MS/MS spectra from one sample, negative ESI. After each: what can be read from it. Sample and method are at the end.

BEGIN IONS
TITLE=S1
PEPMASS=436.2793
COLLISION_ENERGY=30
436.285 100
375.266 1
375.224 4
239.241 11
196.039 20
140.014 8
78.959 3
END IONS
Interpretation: A weak lead: LPE O-16:1, C21H44NO6P, [M-H]-. Retention 2.3 min.
Peaks:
m/z 78.959 O3P-
m/z 239.241 C16H31O-
m/z 436.285 precursor

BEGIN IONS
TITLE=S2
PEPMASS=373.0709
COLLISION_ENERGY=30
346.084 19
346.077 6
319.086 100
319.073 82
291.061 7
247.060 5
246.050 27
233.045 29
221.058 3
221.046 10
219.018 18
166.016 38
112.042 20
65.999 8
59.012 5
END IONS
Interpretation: By mass alone: 112.042 C5H6NO2-, 59.012 C2H3O2-. No formula scored well. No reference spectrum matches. The spectrum may be mixed. Retention 2.3 min.

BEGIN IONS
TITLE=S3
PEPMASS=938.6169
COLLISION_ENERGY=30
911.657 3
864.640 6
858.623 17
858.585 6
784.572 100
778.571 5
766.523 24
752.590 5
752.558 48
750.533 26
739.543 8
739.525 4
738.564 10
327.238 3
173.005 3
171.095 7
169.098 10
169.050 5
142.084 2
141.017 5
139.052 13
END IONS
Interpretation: Tentative composition C51H89NO12P-. This ion alone may not settle the call. Retention 2.3 min.
Peaks:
m/z 139.052 C4H12O3P-
m/z 169.050 C8H9O4-
m/z 169.098 C6H18O3P-
m/z 766.523 C39H77NO11P-
m/z 858.585 C46H85NO11P- (C5H4O lost)

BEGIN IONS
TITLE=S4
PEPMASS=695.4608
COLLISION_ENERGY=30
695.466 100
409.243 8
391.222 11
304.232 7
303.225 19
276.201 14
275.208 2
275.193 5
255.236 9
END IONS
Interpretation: Tentative composition C39H68O8P-. Retention 2.3 min.
Peaks:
m/z 391.222 C19H36O6P-
m/z 695.466 precursor

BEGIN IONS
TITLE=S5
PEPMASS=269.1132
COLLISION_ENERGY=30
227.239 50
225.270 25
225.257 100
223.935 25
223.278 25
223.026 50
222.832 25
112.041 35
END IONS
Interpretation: Tentative composition C12H17N2O5-. This ion alone may not settle the call. Much of the strong signal is not assigned to this ion. The spectrum may be mixed. Retention 2.3 min.

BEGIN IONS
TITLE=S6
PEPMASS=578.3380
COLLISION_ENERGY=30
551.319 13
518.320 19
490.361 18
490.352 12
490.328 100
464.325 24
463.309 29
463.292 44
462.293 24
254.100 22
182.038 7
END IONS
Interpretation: Tentative formulas, best first: C28H53NO9P- (100% of fragment height). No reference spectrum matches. The spectrum may be mixed. Retention 2.3 min.

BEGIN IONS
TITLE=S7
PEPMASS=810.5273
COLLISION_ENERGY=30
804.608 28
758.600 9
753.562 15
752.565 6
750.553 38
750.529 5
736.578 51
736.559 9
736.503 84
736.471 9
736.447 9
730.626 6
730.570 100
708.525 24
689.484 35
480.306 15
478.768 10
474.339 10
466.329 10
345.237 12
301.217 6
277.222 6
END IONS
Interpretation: Tentative composition C42H78NNaO10P-. This ion alone may not settle the call. Retention 2.3 min.

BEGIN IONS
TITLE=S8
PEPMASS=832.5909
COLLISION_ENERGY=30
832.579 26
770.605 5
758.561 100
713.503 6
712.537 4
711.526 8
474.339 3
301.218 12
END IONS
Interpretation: Tentative composition C48H83NO8P-. This ion alone may not settle the call. Retention 2.3 min.

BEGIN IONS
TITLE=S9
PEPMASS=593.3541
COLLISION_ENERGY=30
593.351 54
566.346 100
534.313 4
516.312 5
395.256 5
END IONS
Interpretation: Mass differences fit HCN to 566.346. Tentative formulas, best first: C30H49N4O8- (100% of fragment height). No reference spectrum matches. Retention 2.4 min.

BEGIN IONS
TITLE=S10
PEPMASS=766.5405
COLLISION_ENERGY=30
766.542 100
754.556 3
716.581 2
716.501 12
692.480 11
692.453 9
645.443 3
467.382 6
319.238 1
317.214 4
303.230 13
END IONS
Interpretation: Tentative composition C43H77NO8P-. Retention 2.4 min.
Peaks:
m/z 303.230 C20H31O2-
m/z 319.238 C17H36O3P-
m/z 766.542 precursor

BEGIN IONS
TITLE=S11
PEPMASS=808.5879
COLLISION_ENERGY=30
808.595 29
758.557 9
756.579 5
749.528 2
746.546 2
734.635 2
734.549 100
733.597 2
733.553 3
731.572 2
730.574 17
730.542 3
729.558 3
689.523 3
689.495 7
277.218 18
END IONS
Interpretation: Tentative composition C46H83NO8P-. This ion alone may not settle the call. Retention 2.4 min.
Peaks:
m/z 277.218 C18H29O2-

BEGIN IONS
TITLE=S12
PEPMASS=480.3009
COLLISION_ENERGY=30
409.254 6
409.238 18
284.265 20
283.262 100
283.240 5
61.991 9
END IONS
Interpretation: Tentative formulas, best first: C23H48NO5P2- (100% of fragment height). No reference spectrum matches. The spectrum may be mixed. Retention 2.4 min.

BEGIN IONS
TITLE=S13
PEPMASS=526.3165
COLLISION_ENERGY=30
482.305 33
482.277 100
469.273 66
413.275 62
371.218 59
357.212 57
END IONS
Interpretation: Tentative composition C24H49NO9P-. This ion alone may not settle the call. Retention 2.4 min.

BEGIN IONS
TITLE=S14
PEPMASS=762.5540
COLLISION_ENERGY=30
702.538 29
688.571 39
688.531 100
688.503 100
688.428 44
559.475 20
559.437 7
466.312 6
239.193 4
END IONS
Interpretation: Mass differences fit C2H4O2 to 702.538, C8H13NO5 to 559.475. No formula scored well. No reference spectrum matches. Retention 2.4 min.

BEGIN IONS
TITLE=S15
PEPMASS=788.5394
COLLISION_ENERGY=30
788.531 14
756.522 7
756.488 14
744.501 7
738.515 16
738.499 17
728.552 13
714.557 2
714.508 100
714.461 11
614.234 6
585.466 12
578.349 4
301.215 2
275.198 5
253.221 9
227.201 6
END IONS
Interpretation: Tentative composition C42H79NO10P-. Retention 2.4 min.
Peaks:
m/z 227.201 C14H27O2-
m/z 275.198 C18H27O2-
m/z 585.466 C34H66O5P-
m/z 738.499 C41H73NO8P- (CH6O2 lost)
m/z 756.522 C41H75NO9P- (CH4O lost)

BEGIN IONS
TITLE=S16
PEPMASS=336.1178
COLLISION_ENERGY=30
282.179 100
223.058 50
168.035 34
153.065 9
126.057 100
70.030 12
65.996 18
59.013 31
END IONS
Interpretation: By mass alone: 70.030 C3H4NO-, 59.013 C2H3O2-. No formula scored well. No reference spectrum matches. Retention 2.4 min.

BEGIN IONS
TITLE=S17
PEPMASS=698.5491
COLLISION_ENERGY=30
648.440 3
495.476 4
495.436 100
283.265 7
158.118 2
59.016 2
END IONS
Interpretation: Tentative formulas, best first: C40H76NO8- (80% of fragment height). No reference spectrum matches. Retention 2.5 min.

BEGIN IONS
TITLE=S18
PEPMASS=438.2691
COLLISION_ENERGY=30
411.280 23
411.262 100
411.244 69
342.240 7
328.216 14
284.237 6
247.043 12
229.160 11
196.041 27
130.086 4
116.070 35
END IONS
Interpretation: Mass differences fit HCN to 411.262. Tentative formulas, best first: C20H40NO9- (84% of fragment height). Under C20H40NO9-: main product ions: 411.262 C19H39O9-, 328.216 C17H30NO5-, 229.160 C16H21O-, 130.086 C6H12NO2-, 116.070 C5H10NO2-. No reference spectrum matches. Retention 2.5 min.

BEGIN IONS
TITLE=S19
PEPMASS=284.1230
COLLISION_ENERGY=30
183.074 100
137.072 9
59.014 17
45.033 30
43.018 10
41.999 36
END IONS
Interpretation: By mass alone: 59.014 C2H3O2-, 45.033 C2H5O-, 43.018 C2H3O-. Tentative formulas, best first: C10H23NO6P- (100% of fragment height). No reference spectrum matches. Retention 2.5 min.

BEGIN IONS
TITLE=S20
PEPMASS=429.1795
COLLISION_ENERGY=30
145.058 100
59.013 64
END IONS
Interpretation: Tentative composition C20H30ClN2O6-. This ion alone may not settle the call. Retention 2.5 min.

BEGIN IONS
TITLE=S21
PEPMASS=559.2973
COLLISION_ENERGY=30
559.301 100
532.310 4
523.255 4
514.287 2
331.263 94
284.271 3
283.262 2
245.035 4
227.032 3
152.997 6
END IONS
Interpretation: Likely formula C28H49O9P ([M-H]-, ion C28H48O9P-). Likely class: Glycerophospholipids. This scan alone may not settle the call. Retention 2.5 min.
Peaks:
m/z 152.997 C3H6O5P-
m/z 245.035 C13H10O3P-
m/z 331.263 C22H35O2-
m/z 559.301 precursor

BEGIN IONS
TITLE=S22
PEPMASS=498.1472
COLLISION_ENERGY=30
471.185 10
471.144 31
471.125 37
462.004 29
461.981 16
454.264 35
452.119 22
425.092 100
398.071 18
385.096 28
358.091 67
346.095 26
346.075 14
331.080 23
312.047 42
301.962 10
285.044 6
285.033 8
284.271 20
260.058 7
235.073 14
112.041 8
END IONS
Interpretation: By mass alone: 112.041 C5H6NO2-. No formula scored well. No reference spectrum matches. Retention 2.6 min.

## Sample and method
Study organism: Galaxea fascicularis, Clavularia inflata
Mass spectrometer: ABI Sciex 6600 TripleTOF
Material: whole coral holobiont
Treatment: control (27 °C)
Method: HILIC, negative mode
Time: 72 h
This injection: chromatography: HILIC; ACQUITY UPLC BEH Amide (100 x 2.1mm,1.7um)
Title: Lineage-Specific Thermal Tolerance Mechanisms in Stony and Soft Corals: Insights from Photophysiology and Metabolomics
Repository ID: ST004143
